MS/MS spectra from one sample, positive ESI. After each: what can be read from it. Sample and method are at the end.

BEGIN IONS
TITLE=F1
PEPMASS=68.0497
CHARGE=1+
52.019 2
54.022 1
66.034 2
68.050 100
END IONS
Likely formula C4H5N ([M+H]+, ion C4H6N+). tR 7.3 min.

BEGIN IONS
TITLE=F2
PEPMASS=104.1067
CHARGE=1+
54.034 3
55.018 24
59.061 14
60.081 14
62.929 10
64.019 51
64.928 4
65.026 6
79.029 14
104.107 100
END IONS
Ion formula C5H14NO+; adduct and structure open. tR 7.3 min.

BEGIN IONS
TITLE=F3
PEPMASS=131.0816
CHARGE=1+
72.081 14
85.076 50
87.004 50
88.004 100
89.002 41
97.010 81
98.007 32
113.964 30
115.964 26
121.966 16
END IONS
Best ion formula, uncertain: C5H11N2O2+. Some main peaks are unassigned, so the spectrum may be mixed. tR 7.3 min.

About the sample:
Sample origin: Mus musculus
MS platform: Q-Exactive
Preparation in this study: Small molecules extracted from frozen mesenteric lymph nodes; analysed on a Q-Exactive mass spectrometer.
Latitude and longitude as deposited: 32.84 N, 117.26 W
Treatment: room air control
Time: 4 weeks
Medium: high-fat diet
Material: mesenteric lymph node
Genotype: LDLR knockout
Title: Mouse Mesenteric Lymph Node Metabolites
Keywords: Mouse, Lymph Node
Repository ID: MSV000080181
